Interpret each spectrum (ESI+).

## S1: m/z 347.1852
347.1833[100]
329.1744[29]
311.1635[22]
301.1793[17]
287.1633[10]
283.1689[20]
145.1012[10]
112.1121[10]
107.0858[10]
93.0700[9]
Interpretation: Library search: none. Formula: undetermined. Small ions: 112.1121 C7H14N+, 107.0858 C8H11+, 93.0700 C7H9+. Elutes at 7.9 min.

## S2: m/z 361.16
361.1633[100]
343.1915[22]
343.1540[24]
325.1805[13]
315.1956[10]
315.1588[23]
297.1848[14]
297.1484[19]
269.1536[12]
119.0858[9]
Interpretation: Likely calcium adduct ion: CaC15H31NO4S+. Elutes at 7.4 min.

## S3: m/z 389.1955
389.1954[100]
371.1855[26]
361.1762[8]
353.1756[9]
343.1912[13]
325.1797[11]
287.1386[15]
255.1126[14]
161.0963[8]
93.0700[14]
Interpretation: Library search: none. Formula: undetermined. Small ions: 93.0700 C7H9+. Elutes at 7.6 min.

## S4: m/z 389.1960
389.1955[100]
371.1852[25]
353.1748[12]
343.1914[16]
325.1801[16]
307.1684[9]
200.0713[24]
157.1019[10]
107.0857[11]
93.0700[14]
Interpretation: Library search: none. Formula: undetermined. Small ions: 107.0857 C8H11+, 93.0700 C7H9+. Elutes at 7.3 min.

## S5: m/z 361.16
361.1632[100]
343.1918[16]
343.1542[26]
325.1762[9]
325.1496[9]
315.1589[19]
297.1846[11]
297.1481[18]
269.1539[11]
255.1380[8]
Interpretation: Likely calcium adduct ion: CaC15H31NO4S+. Elutes at 7.2 min.

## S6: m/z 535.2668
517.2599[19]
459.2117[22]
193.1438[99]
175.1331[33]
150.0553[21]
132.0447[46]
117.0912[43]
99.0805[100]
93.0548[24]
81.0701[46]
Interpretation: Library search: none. Formula: undetermined. Small ions: 117.0912 C6H13O2+, 99.0805 C6H11O+, 93.0548 C3H9O3+, 81.0701 C6H9+. Elutes at 7.4 min.

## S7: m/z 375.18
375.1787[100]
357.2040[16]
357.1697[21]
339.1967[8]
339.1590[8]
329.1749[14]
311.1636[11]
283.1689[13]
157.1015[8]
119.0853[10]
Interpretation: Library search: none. Formula: undetermined. Small ions: 119.0853 C9H11+. Elutes at 7.5 min.

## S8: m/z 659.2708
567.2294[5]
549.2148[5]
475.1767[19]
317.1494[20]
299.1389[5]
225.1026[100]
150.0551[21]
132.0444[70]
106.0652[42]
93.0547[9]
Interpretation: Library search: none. Formula: undetermined. Small ions: 106.0652 C7H8N+, 93.0547 C3H9O3+. Elutes at 7.9 min.

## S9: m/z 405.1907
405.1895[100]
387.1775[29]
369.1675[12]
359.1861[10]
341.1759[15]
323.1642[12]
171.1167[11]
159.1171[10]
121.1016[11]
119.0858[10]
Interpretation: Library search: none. Formula: undetermined. Small ions: 171.1167 C13H15+, 159.1171 C12H15+, 121.1016 C9H13+, 119.0858 C9H11+. Elutes at 7.3 min.

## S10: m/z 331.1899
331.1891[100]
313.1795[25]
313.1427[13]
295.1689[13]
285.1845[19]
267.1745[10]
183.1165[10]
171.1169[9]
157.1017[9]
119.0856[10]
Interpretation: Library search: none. Formula: undetermined. Small ions: 171.1169 C13H15+, 119.0856 C9H11+. Elutes at 7.8 min.

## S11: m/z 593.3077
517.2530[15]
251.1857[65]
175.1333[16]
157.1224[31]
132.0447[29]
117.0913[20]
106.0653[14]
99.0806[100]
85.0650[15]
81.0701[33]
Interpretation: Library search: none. Formula: undetermined. Small ions: 157.1224 C9H17O2+, 117.0913 C6H13O2+, 106.0653 C7H8N+, 99.0806 C6H11O+, 85.0650 C5H9O+, 81.0701 C6H9+. Elutes at 7.7 min.

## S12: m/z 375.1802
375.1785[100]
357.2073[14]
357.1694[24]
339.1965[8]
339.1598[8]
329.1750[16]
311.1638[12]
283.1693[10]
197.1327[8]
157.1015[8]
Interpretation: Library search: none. Formula: undetermined. Elutes at 7.4 min.

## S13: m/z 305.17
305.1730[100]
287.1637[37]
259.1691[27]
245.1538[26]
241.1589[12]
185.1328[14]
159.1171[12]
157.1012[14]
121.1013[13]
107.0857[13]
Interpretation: Likely calcium adduct ion: CaC13H31NO2S+. Elutes at 7.9 min.

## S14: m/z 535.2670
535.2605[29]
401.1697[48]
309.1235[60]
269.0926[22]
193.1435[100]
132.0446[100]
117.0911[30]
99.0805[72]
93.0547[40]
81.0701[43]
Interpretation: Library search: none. Formula: undetermined. Small ions: 117.0911 C6H13O2+, 99.0805 C6H11O+, 93.0547 C3H9O3+, 81.0701 C6H9+. Elutes at 7.2 min.

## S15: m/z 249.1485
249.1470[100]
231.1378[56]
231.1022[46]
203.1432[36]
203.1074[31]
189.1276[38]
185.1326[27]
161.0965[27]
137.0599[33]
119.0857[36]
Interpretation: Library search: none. Formula: undetermined. Small ions: 119.0857 C9H11+. Elutes at 7.4 min.

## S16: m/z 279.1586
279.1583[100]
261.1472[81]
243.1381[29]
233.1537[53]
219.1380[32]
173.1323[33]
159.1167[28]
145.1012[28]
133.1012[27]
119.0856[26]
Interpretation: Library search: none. Formula: undetermined. Small ions: 173.1323 C13H17+, 159.1167 C12H15+, 119.0856 C9H11+. Elutes at 7.6 min.

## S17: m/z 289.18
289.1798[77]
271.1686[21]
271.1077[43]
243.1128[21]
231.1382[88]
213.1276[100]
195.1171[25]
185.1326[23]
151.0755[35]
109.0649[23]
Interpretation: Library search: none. Formula: undetermined. Small ions: 109.0649 C7H9O+. Elutes at 7.6 min.

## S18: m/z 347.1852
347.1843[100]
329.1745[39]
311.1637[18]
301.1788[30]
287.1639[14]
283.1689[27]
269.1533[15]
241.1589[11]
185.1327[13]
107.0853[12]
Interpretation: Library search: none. Formula: undetermined. Small ions: 107.0853 C8H11+. Elutes at 7.8 min.

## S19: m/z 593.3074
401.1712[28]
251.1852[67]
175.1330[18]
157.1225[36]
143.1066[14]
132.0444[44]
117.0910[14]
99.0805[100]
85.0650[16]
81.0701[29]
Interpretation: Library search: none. Formula: undetermined. Small ions: 157.1225 C9H17O2+, 143.1066 C8H15O2+, 117.0910 C6H13O2+, 99.0805 C6H11O+, 85.0650 C5H9O+, 81.0701 C6H9+. Elutes at 7.7 min.

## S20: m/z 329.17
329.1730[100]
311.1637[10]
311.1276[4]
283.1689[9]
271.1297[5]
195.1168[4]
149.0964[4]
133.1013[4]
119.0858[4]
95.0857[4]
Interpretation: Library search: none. Formula: undetermined. Small ions: 149.0964 C10H13O+, 119.0858 C9H11+, 95.0857 C7H11+. Elutes at 7.7 min.

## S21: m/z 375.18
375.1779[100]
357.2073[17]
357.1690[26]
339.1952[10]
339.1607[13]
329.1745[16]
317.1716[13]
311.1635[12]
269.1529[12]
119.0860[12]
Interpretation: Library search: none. Formula: undetermined. Small ions: 119.0860 C9H11+. Elutes at 7.8 min.

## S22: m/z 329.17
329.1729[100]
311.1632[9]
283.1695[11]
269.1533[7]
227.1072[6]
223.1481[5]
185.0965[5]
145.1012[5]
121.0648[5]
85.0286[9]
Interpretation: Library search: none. Formula: undetermined. Small ions: 121.0648 C8H9O+, 85.0286 C4H5O2+. Elutes at 8.0 min.

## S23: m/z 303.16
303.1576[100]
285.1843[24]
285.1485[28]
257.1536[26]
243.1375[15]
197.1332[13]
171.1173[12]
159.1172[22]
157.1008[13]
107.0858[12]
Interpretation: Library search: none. Formula: undetermined. Small ions: 171.1173 C13H15+, 159.1172 C12H15+, 107.0858 C8H11+. Elutes at 7.6 min.

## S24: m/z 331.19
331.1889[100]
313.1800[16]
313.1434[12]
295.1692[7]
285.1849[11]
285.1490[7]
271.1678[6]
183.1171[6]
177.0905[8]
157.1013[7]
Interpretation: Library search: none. Formula: undetermined. Elutes at 7.5 min.

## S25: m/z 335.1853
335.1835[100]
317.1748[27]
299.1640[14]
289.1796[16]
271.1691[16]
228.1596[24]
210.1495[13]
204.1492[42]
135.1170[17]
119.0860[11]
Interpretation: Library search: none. Formula: undetermined. Small ions: 135.1170 C10H15+, 119.0860 C9H11+. Elutes at 7.2 min.

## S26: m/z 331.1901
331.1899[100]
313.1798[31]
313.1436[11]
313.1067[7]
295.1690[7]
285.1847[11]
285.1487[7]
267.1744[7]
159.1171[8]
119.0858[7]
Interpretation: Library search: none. Formula: undetermined. Small ions: 159.1171 C12H15+, 119.0858 C9H11+. Elutes at 7.2 min.

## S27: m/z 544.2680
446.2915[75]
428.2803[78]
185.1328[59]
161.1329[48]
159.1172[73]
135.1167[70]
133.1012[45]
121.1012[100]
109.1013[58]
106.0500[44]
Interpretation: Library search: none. Formula: undetermined. Small ions: 161.1329 C12H17+, 159.1172 C12H15+, 135.1167 C10H15+, 121.1012 C9H13+, 109.1013 C8H13+, 106.0500 C3H8NO3+. Elutes at 7.2 min.

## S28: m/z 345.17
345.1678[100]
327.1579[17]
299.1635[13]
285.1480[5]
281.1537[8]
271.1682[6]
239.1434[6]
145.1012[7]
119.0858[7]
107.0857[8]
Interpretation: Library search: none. Formula: undetermined. Small ions: 119.0858 C9H11+, 107.0857 C8H11+. Elutes at 7.9 min.

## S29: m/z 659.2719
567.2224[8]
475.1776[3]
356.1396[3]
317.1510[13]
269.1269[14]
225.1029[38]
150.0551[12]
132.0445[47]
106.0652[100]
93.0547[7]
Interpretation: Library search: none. Formula: undetermined. Small ions: 106.0652 C7H8N+, 93.0547 C3H9O3+. Elutes at 7.5 min.

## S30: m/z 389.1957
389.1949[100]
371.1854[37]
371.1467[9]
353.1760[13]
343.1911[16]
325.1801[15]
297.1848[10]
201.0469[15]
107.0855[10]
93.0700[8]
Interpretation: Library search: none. Formula: undetermined. Small ions: 107.0855 C8H11+, 93.0700 C7H9+. Elutes at 7.4 min.

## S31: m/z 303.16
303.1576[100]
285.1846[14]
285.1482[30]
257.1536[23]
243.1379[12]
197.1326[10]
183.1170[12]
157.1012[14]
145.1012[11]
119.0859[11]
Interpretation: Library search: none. Formula: undetermined. Small ions: 119.0859 C9H11+. Elutes at 7.9 min.

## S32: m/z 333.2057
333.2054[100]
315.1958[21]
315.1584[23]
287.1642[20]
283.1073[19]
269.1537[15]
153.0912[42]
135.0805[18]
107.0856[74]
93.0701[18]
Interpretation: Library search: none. Formula: undetermined. Small ions: 135.0805 C9H11O+, 107.0856 C8H11+, 93.0701 C7H9+. Elutes at 7.4 min.

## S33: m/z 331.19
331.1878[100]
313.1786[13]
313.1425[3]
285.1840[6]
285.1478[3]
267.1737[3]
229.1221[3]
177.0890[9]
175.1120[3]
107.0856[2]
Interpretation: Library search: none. Formula: undetermined. Small ions: 107.0856 C8H11+. Elutes at 7.6 min.

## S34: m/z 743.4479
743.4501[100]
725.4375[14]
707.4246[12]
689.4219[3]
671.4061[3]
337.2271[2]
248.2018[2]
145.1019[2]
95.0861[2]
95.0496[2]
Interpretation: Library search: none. Formula: undetermined. Small ions: 95.0861 C7H11+, 95.0496 C6H7O+. Elutes at 8.0 min.

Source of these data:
Source given for the study: environmental samples
Instrument: Q Exactive
Method: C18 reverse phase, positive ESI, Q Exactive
Latitude and longitude as deposited: 34.85 N, 121.47 W
Material: seawater dissolved organic matter
Extract: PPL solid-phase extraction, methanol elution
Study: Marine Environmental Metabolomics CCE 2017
